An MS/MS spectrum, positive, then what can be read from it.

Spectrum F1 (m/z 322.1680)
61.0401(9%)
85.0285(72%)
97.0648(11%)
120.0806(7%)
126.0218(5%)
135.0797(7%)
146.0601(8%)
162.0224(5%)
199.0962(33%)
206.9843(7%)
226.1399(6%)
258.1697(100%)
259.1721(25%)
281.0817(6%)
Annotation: Best ion formula, uncertain: C14H28NO5S+. It comes off at 65 s.
Peak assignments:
258.1697 C13H24NO4+
199.0962 C10H15O4+
162.0224 C5H8NO3S+
146.0601 C9H8NO+
135.0797 C9H11O+
126.0218 C2H8NO3S+
120.0806 C8H10N+
97.0648 C6H9O+
85.0285 C4H5O2+

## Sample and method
Source: Rattus norvegicus
Acquired on: Q Exactive
Preparation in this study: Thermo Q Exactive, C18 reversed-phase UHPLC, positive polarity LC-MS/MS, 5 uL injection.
Method: C18 RP-UHPLC, Q Exactive, positive mode
Material: urine
Keywords: Urine, Plasma, metabolomics
